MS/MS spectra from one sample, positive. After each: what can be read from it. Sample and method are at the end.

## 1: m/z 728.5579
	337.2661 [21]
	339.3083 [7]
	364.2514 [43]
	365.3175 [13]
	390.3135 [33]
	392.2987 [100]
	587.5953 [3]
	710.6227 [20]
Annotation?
Ion formula probably C41H79NO7P+. Eluted at 58.9 min.

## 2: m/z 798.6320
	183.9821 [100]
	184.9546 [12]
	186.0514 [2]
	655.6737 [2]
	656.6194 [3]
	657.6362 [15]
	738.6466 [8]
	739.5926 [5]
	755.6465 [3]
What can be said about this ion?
Ion formula probably C46H89NO7P+. This scan alone may not settle the call. Some main peaks are unassigned, so the spectrum may be mixed. Eluted at 59.0 min.

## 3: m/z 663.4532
	439.2033 [14] = C26H32O4P+
	495.2658 [100] = C30H40O4P+
	551.3290 [77] = C34H48O4P+
	607.3914 [22] = C38H56O4P+ (C4H8 lost)
	663.4535 [2] = precursor
Annotation?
[M+H]+ of C42H63O4P; probably Tris(2,4-di-tert-butylphenyl)phosphate, CC(C)(C)c1ccc(OP(=O)(Oc2ccc(C(C)(C)C)cc2C(C)(C)C)Oc2ccc(C(C)(C)C)cc2C(C)(C)C)c(C(C)(C)C)c1 or a near isomer. Class: Organic phosphoric acids and derivatives. Confidence 0.75. Eluted at 58.6 min.
Candidates for C42H63O4P [M+H]+, with the chance of each: Tris(2,4-di-tert-butylphenyl)phosphate, CC(C)(C)c1ccc(OP(=O)(Oc2ccc(C(C)(C)C)cc2C(C)(C)C)Oc2ccc(C(C)(C)C)cc2C(C)(C)C)c(C(C)(C)C)c1 (0.40); tris(3,5-ditert-butylphenyl) phosphate, CC(C)(C)c1cc(OP(=O)(Oc2cc(C(C)(C)C)cc(C(C)(C)C)c2)Oc2cc(C(C)(C)C)cc(C(C)(C)C)c2)cc(C(C)(C)C)c1 (0.04); none of these (0.56)

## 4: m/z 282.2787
	95.0853 [4] = C7H11+
	97.1010 [6] = C7H13+
	109.1011 [4] = C8H13+
	111.1168 [5] = C8H15+
	114.0913 [6] = C6H12NO+
	121.1011 [3] = C9H13+
	123.1169 [2] = C9H15+
	128.1070 [5] = C7H14NO+
	135.1170 [5] = C10H15+
	142.1228 [3] = C8H16NO+
	149.1325 [5] = C11H17+
	156.1384 [3] = C9H18NO+
	163.1483 [4]
	170.1541 [2] = C10H20NO+
	177.1639 [2]
	247.2423 [24] = C18H31+ (H2O + NH3 lost)
	265.2527 [25] = C18H33O+ (NH3 lost)
	282.2793 [100] = precursor
Which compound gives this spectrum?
A weak lead: FA 18:1 amide, C18H35NO, [M+H]+. Confidence 0.57. Eluted at 59.0 min.

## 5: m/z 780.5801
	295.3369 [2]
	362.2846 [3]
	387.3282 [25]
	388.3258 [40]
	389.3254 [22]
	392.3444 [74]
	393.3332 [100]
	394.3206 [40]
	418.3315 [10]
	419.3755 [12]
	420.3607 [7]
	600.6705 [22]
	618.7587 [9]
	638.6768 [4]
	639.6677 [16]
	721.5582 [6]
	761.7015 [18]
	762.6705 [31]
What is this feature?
Ion formula probably C45H81NO7P+. The selected precursor is its M+2 isotope peak. Eluted at 58.4 min.

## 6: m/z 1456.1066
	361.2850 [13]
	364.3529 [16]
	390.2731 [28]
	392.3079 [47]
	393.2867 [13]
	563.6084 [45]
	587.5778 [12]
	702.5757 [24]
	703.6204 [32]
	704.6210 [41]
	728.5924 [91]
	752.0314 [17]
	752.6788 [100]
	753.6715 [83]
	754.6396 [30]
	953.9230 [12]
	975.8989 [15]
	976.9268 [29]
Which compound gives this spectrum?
Ion formula probably C82H157N2O14P2+. This ion alone may not settle the call. Some main peaks are unassigned, so the spectrum may be mixed. Eluted at 58.2 min.

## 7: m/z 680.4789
	441.3028 [11] = C31H39NO+•
	465.5503 [5]
	495.5198 [5]
	508.4478 [5]
	535.9528 [7]
	539.6265 [7]
	557.6487 [8]
	582.6362 [8]
	583.6896 [8]
	588.8889 [9]
	603.5461 [5]
	620.5452 [5]
	624.4476 [22]
	625.9121 [4]
	645.6973 [10]
	661.7081 [6]
	662.5766 [46]
	663.4753 [100] = C42H66NO3P+•
Best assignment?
Ion formula probably C42H67NO4P+. This ion alone may not settle the call. Confidence 0.86. Eluted at 58.7 min.

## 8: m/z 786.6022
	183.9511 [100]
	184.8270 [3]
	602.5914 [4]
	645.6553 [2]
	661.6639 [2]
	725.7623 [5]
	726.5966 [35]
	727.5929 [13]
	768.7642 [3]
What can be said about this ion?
Ion formula probably C44H85NO8P+. This scan alone may not settle the call. Some main peaks are unassigned, so the spectrum may be mixed. Eluted at 59.0 min.

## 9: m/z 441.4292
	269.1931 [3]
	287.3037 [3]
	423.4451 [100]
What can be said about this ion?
Ion formula probably C28H57O3+. This ion alone may not settle the call. Some main peaks are unassigned, so the spectrum may be mixed. Eluted at 58.1 min.

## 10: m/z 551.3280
	268.2638 [2]
	282.2795 [5]
	296.2950 [6]
	310.3106 [2]
	327.0782 [4]
	383.1410 [28] = C22H24O4P+
	439.2035 [81] = C26H32O4P+
	495.2661 [100] = C30H40O4P+ (C4H8 lost)
	551.3295 [3] = precursor
Which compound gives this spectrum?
[M+H]+ of C34H47O4P; best candidate, uncertain: bis(2,4-ditert-butylphenyl) phenyl phosphate, CC(C)(C)c1ccc(OP(=O)(Oc2ccccc2)Oc2ccc(C(C)(C)C)cc2C(C)(C)C)c(C(C)(C)C)c1. Class: Organic phosphoric acids and derivatives. Confidence 0.55. Eluted at 58.8 min.
Candidates for C34H47O4P [M+H]+, with the chance of each: bis(2,4-ditert-butylphenyl) phenyl phosphate, CC(C)(C)c1ccc(OP(=O)(Oc2ccccc2)Oc2ccc(C(C)(C)C)cc2C(C)(C)C)c(C(C)(C)C)c1 (0.55); none of these (0.45)

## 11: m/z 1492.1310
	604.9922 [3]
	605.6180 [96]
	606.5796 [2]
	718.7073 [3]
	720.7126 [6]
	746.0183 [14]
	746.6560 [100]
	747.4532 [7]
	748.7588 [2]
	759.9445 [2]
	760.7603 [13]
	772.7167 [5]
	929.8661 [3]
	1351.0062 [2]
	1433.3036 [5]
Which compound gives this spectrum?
Ion formula probably C82H161N2O16P2+. This ion alone may not settle the call. Some main peaks are unassigned, so the spectrum may be mixed. Eluted at 58.9 min.

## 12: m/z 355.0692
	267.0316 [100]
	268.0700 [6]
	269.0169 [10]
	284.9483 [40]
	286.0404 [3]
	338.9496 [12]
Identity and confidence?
Reads as inorganic or metal-containing ion. This scan alone may not settle the call. Confidence 0.78. Eluted at 58.8 min.

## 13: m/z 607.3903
	95.0853 [5] = C7H11+
	97.1010 [3]
	109.1012 [3]
	111.1169 [2]
	121.1011 [3]
	123.1167 [2]
	135.1169 [2]
	265.2526 [4]
	266.2560 [3]
	439.2034 [12] = C26H32O4P+
	495.2659 [100] = C30H40O4P+
	551.3289 [60] = C34H48O4P+ (C4H8 lost)
	607.3909 [9] = precursor
Best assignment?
Likely formula C38H55O4P ([M+H]+, ion C38H56O4P+). Confidence 0.80. Eluted at 58.9 min.
Candidates for C38H55O4P [M+H]+, with the chance of each: CC(C)(C)c1ccc(OP(=O)(Oc2ccc(C(C)(C)C)cc2C(C)(C)C)Oc2ccc(C(C)(C)C)cc2C(C)(C)C)cc1 (in silico) (0.15); (2-tert-butylphenyl) bis(2,4-ditert-butylphenyl) phosphate, CC(C)(C)c1ccc(OP(=O)(Oc2ccccc2C(C)(C)C)Oc2ccc(C(C)(C)C)cc2C(C)(C)C)c(C(C)(C)C)c1 (0.06); none of these (0.79)

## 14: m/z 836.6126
	146.9819 [100] = C2H5NaO4P+
	184.0735 [37]
	265.2530 [3]
	293.2844 [3]
	467.2533 [6] = C23H41NaO6P+
	495.2843 [2]
	631.5658 [55]
	653.5474 [89]
	777.5406 [19] = C43H79NaO8P+ (C3H9N lost)
	836.6158 [6] = precursor
Best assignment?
Likely formula C46H88NO8P ([M+Na]+, ion C46H88NNaO8P+). Class: Glycerophospholipids. This scan alone may not settle the call. Confidence 0.75. Eluted at 59.3 min.

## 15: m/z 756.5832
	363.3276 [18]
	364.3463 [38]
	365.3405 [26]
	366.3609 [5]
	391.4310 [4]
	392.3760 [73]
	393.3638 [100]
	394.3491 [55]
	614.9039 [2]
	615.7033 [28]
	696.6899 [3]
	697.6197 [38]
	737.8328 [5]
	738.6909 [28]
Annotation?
Ion formula probably C43H81NO7P+. The selected precursor is its M+2 isotope peak. Eluted at 59.4 min.

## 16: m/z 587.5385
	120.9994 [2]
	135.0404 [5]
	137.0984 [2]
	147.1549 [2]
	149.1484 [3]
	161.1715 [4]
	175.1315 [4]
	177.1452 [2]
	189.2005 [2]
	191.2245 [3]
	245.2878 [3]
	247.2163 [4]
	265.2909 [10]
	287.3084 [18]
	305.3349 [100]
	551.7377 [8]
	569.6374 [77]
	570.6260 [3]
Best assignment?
Ion formula probably C39H71O3+. This scan alone may not settle the call. Some main peaks are unassigned, so the spectrum may be mixed. Eluted at 58.1 min.

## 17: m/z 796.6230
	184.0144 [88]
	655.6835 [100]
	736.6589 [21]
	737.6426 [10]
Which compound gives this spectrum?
Ion formula probably C46H87NO7P+. This scan alone may not settle the call. Some main peaks are unassigned, so the spectrum may be mixed. Eluted at 58.9 min.

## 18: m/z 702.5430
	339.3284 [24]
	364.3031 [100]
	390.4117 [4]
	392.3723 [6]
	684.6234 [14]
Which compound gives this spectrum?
Composition C39H77NO7P+; not identified further. This scan alone may not settle the call. Eluted at 59.1 min.

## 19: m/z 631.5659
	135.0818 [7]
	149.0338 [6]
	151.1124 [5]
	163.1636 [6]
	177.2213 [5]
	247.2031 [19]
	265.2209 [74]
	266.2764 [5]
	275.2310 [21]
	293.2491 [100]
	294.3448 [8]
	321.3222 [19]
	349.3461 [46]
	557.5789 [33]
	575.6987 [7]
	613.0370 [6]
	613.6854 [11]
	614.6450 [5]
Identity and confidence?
Ion formula probably C41H75O4+. Eluted at 59.2 min.

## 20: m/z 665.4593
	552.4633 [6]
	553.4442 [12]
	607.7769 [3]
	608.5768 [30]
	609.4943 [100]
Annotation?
Composition C42H64O4P+; not identified further. The selected precursor is its M+2 isotope peak. Eluted at 58.7 min.

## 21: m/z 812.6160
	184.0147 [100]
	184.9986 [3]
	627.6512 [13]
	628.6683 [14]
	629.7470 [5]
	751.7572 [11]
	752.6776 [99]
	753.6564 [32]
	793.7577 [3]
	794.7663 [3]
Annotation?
Ion formula probably C46H87NO8P+. Some main peaks are unassigned, so the spectrum may be mixed. Eluted at 58.5 min.

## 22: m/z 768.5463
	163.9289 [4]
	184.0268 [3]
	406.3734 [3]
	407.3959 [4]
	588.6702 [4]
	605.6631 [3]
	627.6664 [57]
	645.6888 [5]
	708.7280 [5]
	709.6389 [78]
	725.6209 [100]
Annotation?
Ion formula probably C41H80NNaO8P+. This scan alone may not settle the call. Some main peaks are unassigned, so the spectrum may be mixed. Eluted at 59.1 min.

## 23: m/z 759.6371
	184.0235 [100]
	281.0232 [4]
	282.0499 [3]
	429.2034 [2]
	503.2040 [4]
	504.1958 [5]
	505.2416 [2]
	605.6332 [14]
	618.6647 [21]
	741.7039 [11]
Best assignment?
Ion formula probably C43H88N2O6P+. This scan alone may not settle the call. Eluted at 58.2 min.

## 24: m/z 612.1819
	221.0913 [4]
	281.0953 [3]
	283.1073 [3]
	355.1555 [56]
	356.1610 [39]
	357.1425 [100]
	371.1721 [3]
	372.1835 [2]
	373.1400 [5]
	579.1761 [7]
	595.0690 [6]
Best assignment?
Reads as siloxane background ion. This scan alone may not settle the call. Confidence 0.93. Eluted at 58.6 min.

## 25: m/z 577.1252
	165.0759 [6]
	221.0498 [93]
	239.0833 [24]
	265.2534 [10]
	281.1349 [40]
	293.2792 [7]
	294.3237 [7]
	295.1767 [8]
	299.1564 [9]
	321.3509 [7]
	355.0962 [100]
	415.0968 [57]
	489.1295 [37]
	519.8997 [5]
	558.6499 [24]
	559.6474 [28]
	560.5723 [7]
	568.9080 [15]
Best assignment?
Reads as siloxane background ion. This scan alone may not settle the call. Confidence 0.93. Eluted at 58.7 min.

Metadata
Organism: Homo sapiens
Acquired on: LTQ Orbitrap Velos
Material: Calu-3 2B4 cells
Treatment: MERS-CoV expressing RFP infection
Time: 3 hours
Method: lipidomics, positive mode
Project: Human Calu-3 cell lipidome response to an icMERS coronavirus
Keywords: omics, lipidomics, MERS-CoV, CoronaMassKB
